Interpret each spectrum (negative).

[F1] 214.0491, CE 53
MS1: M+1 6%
m/z 78.959=1.00(O3P- metaphosphate) 140.013=0.07 214.050=0.06(C5H13NO6P- precursor).
-> [M-H]- of C5H14NO6P, probably glycerol-3-phosphoethanolamine, NCCOP(=O)(O)OCC(O)CO. (p = 0.74). It comes off at 12.6 min.
Structure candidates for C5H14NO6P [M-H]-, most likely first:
- glycerol-3-phosphoethanolamine, NCCOP(=O)(O)OCC(O)CO 0.74
- something else 0.26

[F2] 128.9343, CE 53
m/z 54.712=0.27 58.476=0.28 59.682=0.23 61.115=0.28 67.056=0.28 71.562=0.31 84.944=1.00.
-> Likely inorganic or metal-containing ion. A better scan would help confirm this. (p = 0.78) The spectrum may be mixed. It comes off at 12.6 min.

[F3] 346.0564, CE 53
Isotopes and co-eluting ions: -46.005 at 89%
m/z 78.959=1.00(O3P-) 84.026=0.14 91.990=0.30 142.139=0.15 182.829=0.14 330.177=0.17.
-> Composition C10H13N5O7P-; not identified further. A better scan would help confirm this. (p = 0.93). It comes off at 12.5 min.

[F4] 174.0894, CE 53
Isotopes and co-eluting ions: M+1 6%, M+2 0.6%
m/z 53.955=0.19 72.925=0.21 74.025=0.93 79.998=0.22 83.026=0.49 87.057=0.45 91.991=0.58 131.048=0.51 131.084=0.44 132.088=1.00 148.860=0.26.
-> Neutral losses: HNCO to 131.084, C3H9NO2 to 83.026. Small ions: 83.026 C3H3N2O-, 74.025 C2H4NO2-. Commonly read as 74.025 (glycinate), though other structures fit. It comes off at 12.6 min.

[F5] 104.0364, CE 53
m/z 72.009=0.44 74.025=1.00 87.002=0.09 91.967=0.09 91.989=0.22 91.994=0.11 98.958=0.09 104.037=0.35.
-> Neutral losses: CH2O to 74.025, CH4O to 72.009. Small ions: 74.025 C2H4NO2-, 72.009 C2H2NO2-. Commonly read as 74.025 (glycinate), though other structures fit. It comes off at 12.8 min.

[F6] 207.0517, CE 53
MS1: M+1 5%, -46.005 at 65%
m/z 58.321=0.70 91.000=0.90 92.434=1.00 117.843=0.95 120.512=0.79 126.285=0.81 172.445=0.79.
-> Best ion formula, uncertain: C7H11O7-. A better scan would help confirm this. Much of the strong signal is not assigned to this ion. It comes off at 12.6 min.

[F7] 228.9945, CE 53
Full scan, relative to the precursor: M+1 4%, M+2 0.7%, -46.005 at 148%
m/z 68.996=1.00(CF3-) 112.987=0.26 182.990=0.06.
-> Best ion formula, uncertain: C4H3F6O4-. (p = 0.84). It comes off at 12.8 min.

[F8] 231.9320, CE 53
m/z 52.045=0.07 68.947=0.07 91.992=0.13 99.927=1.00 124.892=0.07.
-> Likely inorganic or metal-containing ion. (p = 0.65). It comes off at 12.9 min.

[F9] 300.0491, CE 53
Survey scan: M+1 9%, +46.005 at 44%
m/z 78.959=1.00(O3P-) 87.914=0.05 91.991=0.13 140.159=0.05.
-> C8H15NO9P-; most likely C8H16NO9P as [M-H]-. No structure assigned. (p = 0.90). It comes off at 12.5 min.
Structure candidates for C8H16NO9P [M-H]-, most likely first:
- N-Acetyl-glucosamine 1-phosphate, CC(=O)NC1C(OP(=O)(O)O)OC(CO)C(O)C1O 0.27
- something else 0.73

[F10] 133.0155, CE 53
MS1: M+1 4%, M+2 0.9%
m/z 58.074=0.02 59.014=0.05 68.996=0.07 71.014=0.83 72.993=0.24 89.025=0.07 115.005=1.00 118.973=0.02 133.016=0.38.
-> Best ion formula, uncertain: C5HN4O-. A better scan would help confirm this. It comes off at 12.8 min.

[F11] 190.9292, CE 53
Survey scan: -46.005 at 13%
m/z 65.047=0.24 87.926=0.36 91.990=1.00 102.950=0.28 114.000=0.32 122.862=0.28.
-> Likely inorganic or metal-containing ion. A better scan would help confirm this. (p = 0.78). It comes off at 12.8 min.

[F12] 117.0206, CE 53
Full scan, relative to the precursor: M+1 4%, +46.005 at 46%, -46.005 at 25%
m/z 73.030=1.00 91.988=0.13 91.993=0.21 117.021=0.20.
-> Best ion formula, uncertain: C5HN4-. This ion alone may not settle the call. It comes off at 12.7 min.

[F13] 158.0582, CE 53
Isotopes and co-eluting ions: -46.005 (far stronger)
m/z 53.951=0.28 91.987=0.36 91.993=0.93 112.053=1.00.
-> Best ion formula, uncertain: C3H13NO4P-. A better scan would help confirm this. Much of the strong signal is not assigned to this ion. It comes off at 12.7 min.

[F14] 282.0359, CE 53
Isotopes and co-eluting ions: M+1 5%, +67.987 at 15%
m/z 66.958=0.02 78.959=1.00(O3P- metaphosphate) 91.989=0.03 94.865=0.02 140.013=0.07 214.050=0.06 279.316=0.03.
-> [M-H+HCOONa]- of C5H14NO6P, probably glycerol-3-phosphoethanolamine, NCCOP(=O)(O)OCC(O)CO. Likely class: Glycerophospholipids. This ion alone may not settle the call. (p = 0.71). It comes off at 12.7 min.

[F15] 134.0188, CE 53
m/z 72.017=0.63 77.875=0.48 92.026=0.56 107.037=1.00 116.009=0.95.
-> Best ion formula, uncertain: C5HN4O-. What was isolated is the M+1 isotope of that ion. The spectrum may be mixed. It comes off at 12.6 min.

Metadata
Acquired on: Thermo Q Exactive Orbitrap
Run type: pooled QC
This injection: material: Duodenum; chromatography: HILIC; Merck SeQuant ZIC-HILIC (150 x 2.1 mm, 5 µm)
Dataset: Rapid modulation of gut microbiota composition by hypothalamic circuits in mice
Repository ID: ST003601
